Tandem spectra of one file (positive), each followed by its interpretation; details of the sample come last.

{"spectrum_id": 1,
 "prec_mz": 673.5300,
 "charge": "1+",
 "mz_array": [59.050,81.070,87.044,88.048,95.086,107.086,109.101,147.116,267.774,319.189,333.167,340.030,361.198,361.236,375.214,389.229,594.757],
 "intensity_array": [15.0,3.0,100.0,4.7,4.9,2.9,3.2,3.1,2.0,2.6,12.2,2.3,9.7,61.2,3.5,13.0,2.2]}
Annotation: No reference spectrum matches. Formula: undetermined. Small ions: 87.044 C4H7O2+, 59.050 C3H7O+. It comes off at 7.1 min.

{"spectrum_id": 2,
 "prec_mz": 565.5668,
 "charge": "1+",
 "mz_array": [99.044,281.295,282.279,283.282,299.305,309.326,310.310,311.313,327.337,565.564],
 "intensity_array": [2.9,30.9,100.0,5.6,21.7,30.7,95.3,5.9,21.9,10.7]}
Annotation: [M+H]+ of C36H72N2O2; probably N-[2-(hexadecanoylamino)ethyl]octadecanamide, CCCCCCCCCCCCCCCCCC(=O)NCCNC(=O)CCCCCCCCCCCCCCC or a near isomer. Estimated probability 0.73. It comes off at 7.2 min.
Ranked candidates for C36H72N2O2 [M+H]+: N-[2-(hexadecanoylamino)ethyl]octadecanamide, CCCCCCCCCCCCCCCCCC(=O)NCCNC(=O)CCCCCCCCCCCCCCC (0.73); other (0.27)
Annotated peaks: 281.295: C18H37N2+; 282.279: C18H36NO+; 299.305: C18H39N2O+; 309.326: C20H41N2+; 310.310: C20H40NO+; 327.337: C20H43N2O+; 565.564: C36H73N2O2+ (precursor)

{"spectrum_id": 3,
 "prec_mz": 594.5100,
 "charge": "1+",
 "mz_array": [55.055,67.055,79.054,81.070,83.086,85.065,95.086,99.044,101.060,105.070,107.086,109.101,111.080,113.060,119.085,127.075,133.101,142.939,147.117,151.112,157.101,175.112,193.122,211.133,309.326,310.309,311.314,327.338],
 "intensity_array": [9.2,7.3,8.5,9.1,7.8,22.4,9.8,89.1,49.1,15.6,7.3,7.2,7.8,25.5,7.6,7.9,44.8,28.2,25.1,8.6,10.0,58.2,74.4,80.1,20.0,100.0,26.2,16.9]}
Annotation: Ion formula probably C36H68NO5+. A better scan would help confirm this. Estimated probability 0.74. It comes off at 7.2 min.
Annotated peaks: 55.055: C4H7+; 67.055: C5H7+; 79.054: C6H7+; 81.070: C6H9+; 83.086: C6H11+; 85.065: C5H9O+; 95.086: C7H11+; 99.044: C5H7O2+; 101.060: C5H9O2+; 105.070: C8H9+; 107.086: C8H11+; 109.101: C8H13+; 111.080: C7H11O+; 113.060: C6H9O2+; 119.085: C9H11+; 127.075: C7H11O2+; 147.117: C11H15+; 151.112: C10H15O+; 157.101: C12H13+; 175.112: C12H15O+; 193.122: C12H17O2+; 211.133: C12H19O3+; 310.309: C20H40NO+

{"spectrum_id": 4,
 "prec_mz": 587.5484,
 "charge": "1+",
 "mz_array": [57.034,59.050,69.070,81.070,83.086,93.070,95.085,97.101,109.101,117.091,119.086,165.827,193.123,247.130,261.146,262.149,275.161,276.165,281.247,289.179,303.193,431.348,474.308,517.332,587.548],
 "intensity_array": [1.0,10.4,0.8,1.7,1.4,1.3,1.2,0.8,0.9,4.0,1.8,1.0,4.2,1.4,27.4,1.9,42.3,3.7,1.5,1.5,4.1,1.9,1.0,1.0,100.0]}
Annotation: Ion formula C36H72N2NaO2+; adduct and structure open. This ion alone may not settle the call. It comes off at 7.2 min.

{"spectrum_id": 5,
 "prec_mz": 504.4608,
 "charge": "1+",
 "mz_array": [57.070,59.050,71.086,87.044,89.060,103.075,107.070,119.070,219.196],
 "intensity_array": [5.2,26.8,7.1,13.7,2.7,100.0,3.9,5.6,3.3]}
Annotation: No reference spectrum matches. Ranked ion formulas (unconfirmed): C29H62NO5+ (100% of fragment height). The first would be C29H58O5 as [M+NH4]+. Under C29H62NO5+: assigned ions: 119.070 C5H11O3+, 103.075 C5H11O2+, 87.044 C4H7O2+, 71.086 C5H11+, 59.050 C3H7O+, 57.070 C4H9+. It comes off at 7.2 min.

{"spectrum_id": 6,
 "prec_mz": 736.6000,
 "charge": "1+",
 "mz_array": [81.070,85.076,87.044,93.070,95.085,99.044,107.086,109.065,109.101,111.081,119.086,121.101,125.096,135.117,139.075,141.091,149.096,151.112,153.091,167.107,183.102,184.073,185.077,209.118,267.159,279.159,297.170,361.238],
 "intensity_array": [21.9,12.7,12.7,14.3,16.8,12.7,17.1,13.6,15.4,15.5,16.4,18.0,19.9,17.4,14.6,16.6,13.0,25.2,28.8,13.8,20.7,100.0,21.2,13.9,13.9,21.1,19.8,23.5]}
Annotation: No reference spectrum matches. Formula: undetermined. Small ions: 149.096 C10H13O+, 135.117 C10H15+, 119.086 C9H11+, 111.081 C7H11O+, 109.101 C8H13+, 109.065 C7H9O+, 107.086 C8H11+, 99.044 C5H7O2+, 95.085 C7H11+, 93.070 C7H9+, 87.044 C4H7O2+, 85.076 C4H9N2+, 81.070 C6H9+. It comes off at 7.2 min.

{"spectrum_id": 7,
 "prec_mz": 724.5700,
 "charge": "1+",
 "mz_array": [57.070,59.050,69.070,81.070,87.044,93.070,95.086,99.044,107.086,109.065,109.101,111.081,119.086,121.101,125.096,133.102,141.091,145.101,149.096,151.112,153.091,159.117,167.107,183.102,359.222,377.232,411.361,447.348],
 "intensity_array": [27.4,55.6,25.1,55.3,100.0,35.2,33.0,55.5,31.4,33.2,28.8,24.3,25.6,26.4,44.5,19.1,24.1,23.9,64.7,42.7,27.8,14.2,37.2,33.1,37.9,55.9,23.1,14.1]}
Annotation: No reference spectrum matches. Ranked ion formulas (unconfirmed): C42H78NO8+ (100% of fragment height). The first would be C42H77NO8 as [M+H]+. Under C42H78NO8+: fragments: 447.348 C28H47O4+, 377.232 C22H33O5+, 359.222 C22H31O4+, 183.102 C10H15O3+, 167.107 C10H15O2+, 159.117 C12H15+, 153.091 C9H13O2+, 151.112 C10H15O+, 149.096 C10H13O+, 145.101 C11H13+, 141.091 C8H13O2+, 119.086 C9H11+, 111.081 C7H11O+, 109.101 C8H13+, 109.065 C7H9O+, 107.086 C8H11+, 99.044 C5H7O2+, 95.086 C7H11+, 93.070 C7H9+, 87.044 C4H7O2+, 81.070 C6H9+, 69.070 C5H9+, 59.050 C3H7O+, 57.070 C4H9+. It comes off at 7.2 min.

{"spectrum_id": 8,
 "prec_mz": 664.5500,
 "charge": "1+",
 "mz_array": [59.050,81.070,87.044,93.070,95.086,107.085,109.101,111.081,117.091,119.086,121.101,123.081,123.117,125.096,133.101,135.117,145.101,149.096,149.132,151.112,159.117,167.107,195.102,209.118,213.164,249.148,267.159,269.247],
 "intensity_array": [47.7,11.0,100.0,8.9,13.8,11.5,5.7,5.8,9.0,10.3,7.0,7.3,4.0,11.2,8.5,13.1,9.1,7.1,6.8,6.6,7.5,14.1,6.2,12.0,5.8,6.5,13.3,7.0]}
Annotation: Ion formula probably C40H74NO6+. This ion alone may not settle the call. Estimated probability 0.63. It comes off at 7.2 min.
Annotated peaks: 59.050: C3H7O+; 81.070: C6H9+; 87.044: C4H7O2+; 93.070: C7H9+; 95.086: C7H11+; 107.085: C8H11+; 109.101: C8H13+; 111.081: C7H11O+; 117.091: C6H13O2+; 119.086: C9H11+; 135.117: C10H15+; 145.101: C11H13+; 149.096: C10H13O+; 149.132: C11H17+; 151.112: C10H15O+; 159.117: C12H15+; 167.107: C10H15O2+; 195.102: C11H15O3+; 209.118: C12H17O3+; 213.164: C16H21+; 249.148: C15H21O3+; 267.159: C15H23O4+; 269.247: C17H33O2+

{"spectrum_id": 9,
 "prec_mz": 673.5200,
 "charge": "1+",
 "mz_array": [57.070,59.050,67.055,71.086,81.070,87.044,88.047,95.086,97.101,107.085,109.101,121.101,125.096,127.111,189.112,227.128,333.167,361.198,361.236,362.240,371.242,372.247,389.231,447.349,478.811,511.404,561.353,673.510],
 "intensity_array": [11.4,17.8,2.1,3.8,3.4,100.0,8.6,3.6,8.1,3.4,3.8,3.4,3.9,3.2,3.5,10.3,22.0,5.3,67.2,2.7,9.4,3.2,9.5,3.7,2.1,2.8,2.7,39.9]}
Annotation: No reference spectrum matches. Formula: undetermined. Small ions: 97.101 C7H13+, 87.044 C4H7O2+, 59.050 C3H7O+, 57.070 C4H9+. It comes off at 7.2 min.

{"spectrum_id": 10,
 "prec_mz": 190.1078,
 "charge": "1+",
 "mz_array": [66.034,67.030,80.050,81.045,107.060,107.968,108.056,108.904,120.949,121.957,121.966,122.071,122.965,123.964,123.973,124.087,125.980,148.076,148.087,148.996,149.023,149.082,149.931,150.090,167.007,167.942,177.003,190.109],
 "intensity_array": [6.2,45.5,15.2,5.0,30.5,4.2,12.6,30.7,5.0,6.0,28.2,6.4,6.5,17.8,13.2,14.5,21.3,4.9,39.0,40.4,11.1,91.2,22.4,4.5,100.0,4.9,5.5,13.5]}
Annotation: Ion formula C9H12N5+; adduct and structure open. It comes off at 7.2 min.

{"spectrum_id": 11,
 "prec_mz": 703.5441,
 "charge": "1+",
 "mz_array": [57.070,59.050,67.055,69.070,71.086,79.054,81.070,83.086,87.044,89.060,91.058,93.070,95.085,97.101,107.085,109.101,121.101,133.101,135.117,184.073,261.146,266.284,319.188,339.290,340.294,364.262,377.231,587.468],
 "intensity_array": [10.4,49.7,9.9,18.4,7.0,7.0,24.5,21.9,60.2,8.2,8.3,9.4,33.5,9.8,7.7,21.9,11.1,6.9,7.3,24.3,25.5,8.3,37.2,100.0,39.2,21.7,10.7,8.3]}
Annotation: Ion formula probably C39H77NO7P+. The selected precursor is its M+1 isotope peak. Estimated probability 0.83. It comes off at 7.2 min.

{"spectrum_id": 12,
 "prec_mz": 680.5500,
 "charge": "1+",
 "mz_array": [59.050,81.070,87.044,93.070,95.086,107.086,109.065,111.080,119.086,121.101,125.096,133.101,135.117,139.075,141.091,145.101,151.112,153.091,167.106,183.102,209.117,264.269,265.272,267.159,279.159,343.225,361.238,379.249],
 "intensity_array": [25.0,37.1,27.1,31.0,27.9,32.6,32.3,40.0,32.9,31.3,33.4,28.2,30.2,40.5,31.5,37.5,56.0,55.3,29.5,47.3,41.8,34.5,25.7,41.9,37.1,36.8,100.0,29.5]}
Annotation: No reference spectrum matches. Ranked ion formulas (unconfirmed): C37H78NO7S+ (100% of fragment height). Small ions: 145.101 C11H13+, 135.117 C10H15+, 119.086 C9H11+, 111.080 C7H11O+, 109.065 C7H9O+, 107.086 C8H11+, 95.086 C7H11+, 93.070 C7H9+, 87.044 C4H7O2+, 81.070 C6H9+, 59.050 C3H7O+. It comes off at 7.2 min.

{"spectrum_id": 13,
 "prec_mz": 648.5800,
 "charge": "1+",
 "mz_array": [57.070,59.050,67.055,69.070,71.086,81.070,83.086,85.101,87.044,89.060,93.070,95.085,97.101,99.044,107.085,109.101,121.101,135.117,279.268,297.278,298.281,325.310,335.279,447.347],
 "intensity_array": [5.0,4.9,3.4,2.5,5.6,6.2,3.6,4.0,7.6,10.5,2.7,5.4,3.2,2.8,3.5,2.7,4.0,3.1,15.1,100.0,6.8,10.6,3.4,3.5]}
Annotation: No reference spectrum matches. Ranked ion formulas (unconfirmed): C37H78NO7+ (92% of fragment height). Small ions: 95.085 C7H11+, 89.060 C4H9O2+, 87.044 C4H7O2+, 81.070 C6H9+, 71.086 C5H11+. It comes off at 7.2 min.

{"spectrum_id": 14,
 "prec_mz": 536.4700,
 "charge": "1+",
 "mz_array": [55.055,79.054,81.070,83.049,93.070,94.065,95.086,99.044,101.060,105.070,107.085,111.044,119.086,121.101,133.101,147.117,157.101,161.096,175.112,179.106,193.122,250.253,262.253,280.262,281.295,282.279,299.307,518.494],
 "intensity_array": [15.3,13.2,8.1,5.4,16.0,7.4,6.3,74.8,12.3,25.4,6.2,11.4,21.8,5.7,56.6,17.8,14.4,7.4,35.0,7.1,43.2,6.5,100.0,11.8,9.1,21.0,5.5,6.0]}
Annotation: Ion formula probably C33H62NO4+. A better scan would help confirm this. Estimated probability 0.67. It comes off at 7.2 min.
Annotated peaks: 55.055: C4H7+; 79.054: C6H7+; 81.070: C6H9+; 83.049: C5H7O+; 93.070: C7H9+; 95.086: C7H11+; 99.044: C5H7O2+; 101.060: C5H9O2+; 105.070: C8H9+; 107.085: C8H11+; 111.044: C6H7O2+; 119.086: C9H11+; 147.117: C11H15+; 157.101: C12H13+; 161.096: C11H13O+; 175.112: C12H15O+; 179.106: C11H15O2+; 193.122: C12H17O2+; 250.253: C17H32N+; 262.253: C18H32N+; 280.262: C18H34NO+; 282.279: C18H36NO+

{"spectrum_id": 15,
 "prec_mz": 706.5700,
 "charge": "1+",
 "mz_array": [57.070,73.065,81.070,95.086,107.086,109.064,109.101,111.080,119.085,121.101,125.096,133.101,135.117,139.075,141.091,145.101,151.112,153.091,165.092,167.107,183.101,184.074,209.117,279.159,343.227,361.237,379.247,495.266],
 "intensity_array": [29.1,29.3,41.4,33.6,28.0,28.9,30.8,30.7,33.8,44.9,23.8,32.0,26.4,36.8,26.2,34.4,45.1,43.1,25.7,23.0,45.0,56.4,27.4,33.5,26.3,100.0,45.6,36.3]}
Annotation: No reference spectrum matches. Formula: undetermined. Small ions: 167.107 C10H15O2+, 165.092 C10H13O2+, 145.101 C11H13+, 141.091 C8H13O2+, 135.117 C10H15+, 119.085 C9H11+, 109.101 C8H13+, 107.086 C8H11+, 95.086 C7H11+, 81.070 C6H9+, 73.065 C4H9O+, 57.070 C4H9+. It comes off at 7.2 min.

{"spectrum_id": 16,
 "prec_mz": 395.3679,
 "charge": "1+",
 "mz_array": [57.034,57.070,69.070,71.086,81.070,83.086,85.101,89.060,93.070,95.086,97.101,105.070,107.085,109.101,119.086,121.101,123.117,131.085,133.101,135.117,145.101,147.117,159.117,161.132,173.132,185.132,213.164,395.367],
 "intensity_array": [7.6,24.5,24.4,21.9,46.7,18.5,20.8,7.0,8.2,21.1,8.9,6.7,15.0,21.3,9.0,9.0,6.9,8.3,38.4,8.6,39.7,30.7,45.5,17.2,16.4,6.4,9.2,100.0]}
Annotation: Ion C29H47+, likely [M+H-2H2O]+ of C29H50O2; structure open. Likely class: Steroids and steroid derivatives. Estimated probability 0.85. It comes off at 7.2 min.
Annotated peaks: 57.070: C4H9+; 69.070: C5H9+; 71.086: C5H11+; 81.070: C6H9+; 83.086: C6H11+; 85.101: C6H13+; 93.070: C7H9+; 95.086: C7H11+; 97.101: C7H13+; 105.070: C8H9+; 107.085: C8H11+; 109.101: C8H13+; 119.086: C9H11+; 123.117: C9H15+; 131.085: C10H11+; 135.117: C10H15+; 145.101: C11H13+; 147.117: C11H15+; 159.117: C12H15+; 161.132: C12H17+; 173.132: C13H17+; 185.132: C14H17+; 213.164: C16H21+; 395.367: C29H47+ (precursor)

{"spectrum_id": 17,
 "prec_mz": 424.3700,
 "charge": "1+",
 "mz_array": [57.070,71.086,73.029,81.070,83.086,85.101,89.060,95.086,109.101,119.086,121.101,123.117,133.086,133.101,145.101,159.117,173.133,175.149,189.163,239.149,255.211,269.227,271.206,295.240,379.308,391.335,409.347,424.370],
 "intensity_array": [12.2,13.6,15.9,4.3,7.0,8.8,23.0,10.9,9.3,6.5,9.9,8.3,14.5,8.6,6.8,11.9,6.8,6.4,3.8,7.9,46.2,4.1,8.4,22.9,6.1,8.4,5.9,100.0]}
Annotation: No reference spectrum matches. Formula: undetermined. Small ions: 173.133 C13H17+, 159.117 C12H15+, 145.101 C11H13+, 123.117 C9H15+, 119.086 C9H11+, 109.101 C8H13+, 95.086 C7H11+, 89.060 C4H9O2+, 85.101 C6H13+, 83.086 C6H11+, 81.070 C6H9+, 73.029 C3H5O2+, 71.086 C5H11+, 57.070 C4H9+. Possible markers: 89.060 (polyethylene glycol unit). It comes off at 7.3 min.

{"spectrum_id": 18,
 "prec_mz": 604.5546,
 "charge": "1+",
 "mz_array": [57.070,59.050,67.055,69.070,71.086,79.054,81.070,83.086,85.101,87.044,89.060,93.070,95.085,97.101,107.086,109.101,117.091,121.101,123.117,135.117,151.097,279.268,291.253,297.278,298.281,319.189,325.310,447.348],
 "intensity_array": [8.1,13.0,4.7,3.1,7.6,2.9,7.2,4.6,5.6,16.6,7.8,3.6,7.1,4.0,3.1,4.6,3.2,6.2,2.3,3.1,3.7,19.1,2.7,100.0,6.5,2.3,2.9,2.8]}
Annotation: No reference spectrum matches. Formula: undetermined. Small ions: 95.085 C7H11+, 89.060 C4H9O2+, 87.044 C4H7O2+, 85.101 C6H13+, 81.070 C6H9+, 71.086 C5H11+, 59.050 C3H7O+, 57.070 C4H9+. It comes off at 7.3 min.

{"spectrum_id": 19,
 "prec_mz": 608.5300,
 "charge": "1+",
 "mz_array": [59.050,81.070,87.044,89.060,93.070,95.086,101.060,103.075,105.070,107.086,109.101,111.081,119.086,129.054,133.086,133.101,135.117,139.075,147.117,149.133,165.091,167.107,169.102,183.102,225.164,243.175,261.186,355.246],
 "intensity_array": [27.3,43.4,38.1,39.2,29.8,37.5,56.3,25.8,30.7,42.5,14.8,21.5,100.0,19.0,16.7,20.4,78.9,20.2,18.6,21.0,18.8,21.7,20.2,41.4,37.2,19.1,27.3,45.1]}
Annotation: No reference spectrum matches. Formula: undetermined. Small ions: 169.102 C13H13+, 149.133 C11H17+, 147.117 C11H15+, 135.117 C10H15+, 119.086 C9H11+, 111.081 C7H11O+, 109.101 C8H13+, 107.086 C8H11+, 105.070 C8H9+, 103.075 C5H11O2+, 95.086 C7H11+, 93.070 C7H9+, 89.060 C4H9O2+, 87.044 C4H7O2+, 81.070 C6H9+, 59.050 C3H7O+. Possible markers: 89.060 (polyethylene glycol unit). It comes off at 7.3 min.

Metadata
Organism: Homo sapiens
Instrument: Q Exactive
Extract: ethanol-water (9:1)
Material: oral cavity
Clinical group: healthy
Method: C18 positive ESI, Q Exactive
Data set: Amerindians UrbanizationGradient
